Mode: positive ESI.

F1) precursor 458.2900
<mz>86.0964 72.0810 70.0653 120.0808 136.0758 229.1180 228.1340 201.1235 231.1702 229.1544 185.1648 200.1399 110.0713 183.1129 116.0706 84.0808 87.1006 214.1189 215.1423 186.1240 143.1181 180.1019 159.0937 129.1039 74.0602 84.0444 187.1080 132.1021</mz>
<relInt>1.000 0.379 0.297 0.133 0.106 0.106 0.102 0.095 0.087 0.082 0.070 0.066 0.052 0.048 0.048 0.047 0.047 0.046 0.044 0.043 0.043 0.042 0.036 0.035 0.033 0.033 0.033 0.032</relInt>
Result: Fragments with one fitting formula: 120.0808 C8H10N+, 86.0964 C5H12N+, 72.0810 C4H10N+, 70.0653 C4H8N+. Often a marker: 86.0964 (leucine or isoleucine immonium), 70.0653 (proline immonium); isomers are possible. Retention time: 2.5 min.

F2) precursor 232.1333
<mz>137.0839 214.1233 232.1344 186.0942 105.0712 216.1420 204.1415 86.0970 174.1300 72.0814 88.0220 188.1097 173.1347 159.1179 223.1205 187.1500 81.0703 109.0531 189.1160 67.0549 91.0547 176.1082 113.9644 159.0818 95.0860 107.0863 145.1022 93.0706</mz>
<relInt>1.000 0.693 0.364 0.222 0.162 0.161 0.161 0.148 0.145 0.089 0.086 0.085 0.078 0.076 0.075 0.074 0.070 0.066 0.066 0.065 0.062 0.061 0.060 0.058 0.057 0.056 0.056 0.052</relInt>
<ann>"C8H11NO+•" "C14H16NO+" "precursor" "" "" "" "" "C5H12N+" "" "C4H10N+" "" "" "" "C12H15+" "" "" "C6H9+" "" "" "C5H7+" "C7H7+" "C11H14NO+" "" "" "C7H11+" "C8H11+" "C11H13+" "C7H9+"</ann>
Result: Likely formula C14H17NO2 ([M+H]+, ion C14H18NO2+). Retention time: 4.3 min.

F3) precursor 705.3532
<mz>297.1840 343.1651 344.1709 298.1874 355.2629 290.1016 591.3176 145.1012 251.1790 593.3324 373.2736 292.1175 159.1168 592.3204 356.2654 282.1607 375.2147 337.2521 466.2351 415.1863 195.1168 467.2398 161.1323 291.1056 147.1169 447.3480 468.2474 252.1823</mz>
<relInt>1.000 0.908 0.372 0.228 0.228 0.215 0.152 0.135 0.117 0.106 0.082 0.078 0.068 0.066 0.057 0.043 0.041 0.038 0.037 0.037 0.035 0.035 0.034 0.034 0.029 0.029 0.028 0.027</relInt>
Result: Fragments with one fitting formula: 159.1168 C12H15+, 145.1012 C11H13+. Retention time: 4.0 min.

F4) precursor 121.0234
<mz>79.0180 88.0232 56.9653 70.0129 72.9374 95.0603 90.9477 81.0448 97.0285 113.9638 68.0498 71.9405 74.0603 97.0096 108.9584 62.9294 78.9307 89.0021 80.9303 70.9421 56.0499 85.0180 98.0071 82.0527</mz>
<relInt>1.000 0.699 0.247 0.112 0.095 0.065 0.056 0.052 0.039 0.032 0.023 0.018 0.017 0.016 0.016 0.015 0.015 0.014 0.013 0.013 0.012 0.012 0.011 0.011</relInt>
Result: Unassigned. Retention time: 7.8 min.

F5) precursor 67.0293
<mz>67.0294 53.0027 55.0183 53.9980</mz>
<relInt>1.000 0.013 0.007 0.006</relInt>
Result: Composition C3H3N2+; not identified further. Possibly formed in the source. Retention time: 7.5 min.

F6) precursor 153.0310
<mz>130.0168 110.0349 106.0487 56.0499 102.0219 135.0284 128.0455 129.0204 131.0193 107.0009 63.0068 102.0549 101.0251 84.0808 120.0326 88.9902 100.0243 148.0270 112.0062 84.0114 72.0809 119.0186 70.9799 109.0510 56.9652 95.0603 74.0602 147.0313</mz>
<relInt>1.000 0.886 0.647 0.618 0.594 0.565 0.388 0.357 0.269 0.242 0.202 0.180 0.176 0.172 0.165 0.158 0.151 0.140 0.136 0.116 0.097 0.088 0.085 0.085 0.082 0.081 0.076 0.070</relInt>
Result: Fragments with one fitting formula: 74.0602 C3H8NO+. Retention time: 0.4 min.

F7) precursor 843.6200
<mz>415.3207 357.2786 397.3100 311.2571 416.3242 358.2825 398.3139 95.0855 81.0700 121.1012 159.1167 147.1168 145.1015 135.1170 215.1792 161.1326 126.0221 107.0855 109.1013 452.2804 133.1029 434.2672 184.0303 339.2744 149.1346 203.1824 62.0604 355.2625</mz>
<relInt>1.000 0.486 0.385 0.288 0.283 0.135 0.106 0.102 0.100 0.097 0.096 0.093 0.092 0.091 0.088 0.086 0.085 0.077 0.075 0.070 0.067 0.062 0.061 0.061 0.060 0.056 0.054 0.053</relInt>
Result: Fragments with one fitting formula: 161.1326 C12H17+, 159.1167 C12H15+, 147.1168 C11H15+, 145.1015 C11H13+, 135.1170 C10H15+, 121.1012 C9H13+, 109.1013 C8H13+, 107.0855 C8H11+, 95.0855 C7H11+, 81.0700 C6H9+, 62.0604 C2H8NO+. Retention time: 5.0 min.

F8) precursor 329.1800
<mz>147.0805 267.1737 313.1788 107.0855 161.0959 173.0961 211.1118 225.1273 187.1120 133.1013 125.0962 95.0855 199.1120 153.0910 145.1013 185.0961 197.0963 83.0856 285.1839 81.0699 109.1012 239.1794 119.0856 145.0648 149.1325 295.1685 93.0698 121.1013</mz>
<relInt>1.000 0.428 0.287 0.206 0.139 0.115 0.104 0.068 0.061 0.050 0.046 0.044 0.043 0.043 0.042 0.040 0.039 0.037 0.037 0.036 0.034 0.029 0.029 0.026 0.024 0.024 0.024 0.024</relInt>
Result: Fragments with one fitting formula: 133.1013 C10H13+, 107.0855 C8H11+. Retention time: 3.1 min.

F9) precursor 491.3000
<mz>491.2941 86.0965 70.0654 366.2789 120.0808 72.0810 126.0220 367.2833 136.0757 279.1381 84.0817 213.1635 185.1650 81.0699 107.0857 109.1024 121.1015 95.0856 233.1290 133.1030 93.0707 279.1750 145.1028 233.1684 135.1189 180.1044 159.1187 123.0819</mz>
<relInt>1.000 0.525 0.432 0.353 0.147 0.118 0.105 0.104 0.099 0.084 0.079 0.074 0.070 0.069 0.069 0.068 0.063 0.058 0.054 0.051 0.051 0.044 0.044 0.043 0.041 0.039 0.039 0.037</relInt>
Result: Fragments with one fitting formula: 121.1015 C9H13+, 120.0808 C8H10N+, 107.0857 C8H11+, 95.0856 C7H11+, 93.0707 C7H9+, 86.0965 C5H12N+, 84.0817 C5H10N+, 81.0699 C6H9+, 72.0810 C4H10N+, 70.0654 C4H8N+. Often a marker: 120.0808 (phenylalanine immonium), 86.0965 (leucine or isoleucine immonium), 84.0817 (lysine or pipecolate immonium); isomers are possible. Retention time: 3.3 min.

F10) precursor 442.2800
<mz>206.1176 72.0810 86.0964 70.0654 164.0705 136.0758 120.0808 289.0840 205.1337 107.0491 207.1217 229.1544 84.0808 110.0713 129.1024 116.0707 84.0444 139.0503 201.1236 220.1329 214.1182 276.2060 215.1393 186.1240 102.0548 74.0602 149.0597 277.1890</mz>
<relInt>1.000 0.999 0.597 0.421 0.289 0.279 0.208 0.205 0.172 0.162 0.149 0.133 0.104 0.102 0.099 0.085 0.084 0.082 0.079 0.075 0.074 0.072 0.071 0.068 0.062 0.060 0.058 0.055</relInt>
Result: Fragments with one fitting formula: 120.0808 C8H10N+, 116.0707 C5H10NO2+, 102.0548 C4H8NO2+, 86.0964 C5H12N+, 84.0808 C5H10N+, 84.0444 C4H6NO+, 74.0602 C3H8NO+, 72.0810 C4H10N+, 70.0654 C4H8N+. Often a marker: 120.0808 (phenylalanine immonium), 86.0964 (leucine or isoleucine immonium), 70.0654 (proline immonium); isomers are possible. Retention time: 2.4 min.

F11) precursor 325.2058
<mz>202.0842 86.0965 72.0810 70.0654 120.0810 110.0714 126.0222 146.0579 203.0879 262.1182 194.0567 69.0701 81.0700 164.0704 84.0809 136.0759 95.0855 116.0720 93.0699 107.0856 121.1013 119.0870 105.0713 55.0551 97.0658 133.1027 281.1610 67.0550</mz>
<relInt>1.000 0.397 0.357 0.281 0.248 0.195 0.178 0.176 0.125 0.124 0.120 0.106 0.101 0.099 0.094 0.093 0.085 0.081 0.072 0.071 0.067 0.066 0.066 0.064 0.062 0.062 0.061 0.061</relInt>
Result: Fragments with one fitting formula: 121.1013 C9H13+, 120.0810 C8H10N+, 107.0856 C8H11+, 97.0658 C6H9O+, 95.0855 C7H11+, 93.0699 C7H9+, 86.0965 C5H12N+, 84.0809 C5H10N+, 81.0700 C6H9+, 72.0810 C4H10N+, 70.0654 C4H8N+, 69.0701 C5H9+, 67.0550 C5H7+, 55.0551 C4H7+. Often a marker: 120.0810 (phenylalanine immonium), 86.0965 (leucine or isoleucine immonium), 70.0654 (proline immonium); isomers are possible. Ranked ion formulas (unconfirmed): C12H29N4O6+, score 0.17. Retention time: 2.7 min.

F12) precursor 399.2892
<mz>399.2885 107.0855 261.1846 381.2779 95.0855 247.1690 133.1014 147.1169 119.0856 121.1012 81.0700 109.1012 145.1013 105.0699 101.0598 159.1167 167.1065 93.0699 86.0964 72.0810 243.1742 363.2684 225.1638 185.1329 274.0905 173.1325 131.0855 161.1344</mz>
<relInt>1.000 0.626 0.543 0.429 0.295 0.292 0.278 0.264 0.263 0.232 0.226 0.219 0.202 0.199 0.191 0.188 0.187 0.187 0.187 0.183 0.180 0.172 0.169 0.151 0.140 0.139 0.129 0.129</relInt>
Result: Precursor loses H2O to 381.2779, 2 H2O to 363.2684. Fragments with one fitting formula: 173.1325 C13H17+, 159.1167 C12H15+, 147.1169 C11H15+, 145.1013 C11H13+, 133.1014 C10H13+, 131.0855 C10H11+, 121.1012 C9H13+, 119.0856 C9H11+, 109.1012 C8H13+, 107.0855 C8H11+, 105.0699 C8H9+, 95.0855 C7H11+, 93.0699 C7H9+, 86.0964 C5H12N+, 81.0700 C6H9+, 72.0810 C4H10N+. Often a marker: 86.0964 (leucine or isoleucine immonium); isomers are possible. Retention time: 3.5 min.

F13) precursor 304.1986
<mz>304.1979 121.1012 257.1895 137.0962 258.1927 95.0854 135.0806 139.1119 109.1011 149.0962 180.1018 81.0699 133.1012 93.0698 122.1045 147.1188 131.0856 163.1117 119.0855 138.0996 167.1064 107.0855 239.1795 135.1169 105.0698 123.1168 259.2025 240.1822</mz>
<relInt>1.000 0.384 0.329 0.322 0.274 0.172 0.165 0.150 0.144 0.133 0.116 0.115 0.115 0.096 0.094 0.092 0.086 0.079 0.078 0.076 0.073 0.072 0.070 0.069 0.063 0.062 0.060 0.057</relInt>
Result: Precursor loses CH2O2 to 258.1927, CH2O2 + H2O to 240.1822. Fragments with one fitting formula: 135.1169 C10H15+, 133.1012 C10H13+, 123.1168 C9H15+, 121.1012 C9H13+, 119.0855 C9H11+, 109.1011 C8H13+, 107.0855 C8H11+, 105.0698 C8H9+, 95.0854 C7H11+, 93.0698 C7H9+, 81.0699 C6H9+. Retention time: 4.9 min.

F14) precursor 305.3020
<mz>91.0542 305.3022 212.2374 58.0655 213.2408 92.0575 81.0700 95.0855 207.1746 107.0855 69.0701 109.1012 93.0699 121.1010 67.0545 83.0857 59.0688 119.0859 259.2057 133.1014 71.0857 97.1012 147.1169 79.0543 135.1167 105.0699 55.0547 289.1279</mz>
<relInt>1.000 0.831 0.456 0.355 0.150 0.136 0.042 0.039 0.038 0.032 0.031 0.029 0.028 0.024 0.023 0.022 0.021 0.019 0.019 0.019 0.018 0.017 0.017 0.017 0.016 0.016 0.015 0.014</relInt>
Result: Tentatively Benzododecinium, CCCCCCCCCCCC[N+](C)(C)Cc1ccccc1 or a related isomer (C21H38N, [M]+). What was isolated is the M+1 isotope of that ion. Retention time: 5.1 min.

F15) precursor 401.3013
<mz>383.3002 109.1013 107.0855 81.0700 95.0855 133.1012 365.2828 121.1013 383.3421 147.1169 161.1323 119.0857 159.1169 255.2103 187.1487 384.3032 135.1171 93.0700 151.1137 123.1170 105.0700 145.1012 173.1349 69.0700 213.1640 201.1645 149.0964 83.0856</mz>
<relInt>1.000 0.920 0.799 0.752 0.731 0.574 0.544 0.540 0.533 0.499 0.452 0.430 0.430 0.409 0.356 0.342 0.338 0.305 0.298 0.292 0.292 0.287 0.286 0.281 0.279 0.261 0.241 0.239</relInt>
<ann>"" "C8H13+" "C8H11+" "C6H9+" "C7H11+" "C10H13+" "C26H37O+" "C9H13+" "" "C11H15+" "C12H17+" "C9H11+" "C12H15+" "C19H27+" "C14H19+" "" "C10H15+" "C7H9+" "" "C9H15+" "C8H9+" "C11H13+" "" "C5H9+" "C16H21+" "C15H21+" "C10H13O+" "C6H11+"</ann>
Result: Composition C26H41O3+; not identified further. Likely class: Steroids and steroid derivatives. Retention time: 4.6 min.
Candidates, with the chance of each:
- Inecalcitol, CC(CC#CC(C)(C)O)C1CCC2C(=CC=C3CC(O)CC(O)C3)CCCC21C as [M+H]+: 0.18
- CCC1C(=O)C2C3CCC(C(C)CCC(=O)O)C3(C)CCC2C2(C)CCC(O)CC12 as [M+H-H2O]+: 0.17
- CC=C1C(=O)C2C(CCC3(C)C(C(C)CCC(=O)O)CCC23)C2(C)CCCCC12 as [M+H]+: 0.04
- CC(CCC(=O)O)C1CCC2C1(C)CCC13CC21C(O)C(C)C1CC(O)CCC13C as [M+H-H2O]+: 0.04
- other: 0.57

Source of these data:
Organism: Mus musculus
Mass spectrometer: Q Exactive
Study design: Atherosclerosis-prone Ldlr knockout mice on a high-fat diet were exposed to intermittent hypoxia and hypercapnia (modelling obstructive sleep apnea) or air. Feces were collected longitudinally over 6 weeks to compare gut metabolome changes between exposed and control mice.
Run details: time: age 16 weeks; material: feces; treatment: intermittent hypoxia and hypercapnia; genotype: Ldlr knockout; health: obstructive sleep apnea model; method: RPLC positive mode Q Exactive; medium: high-fat diet
Title: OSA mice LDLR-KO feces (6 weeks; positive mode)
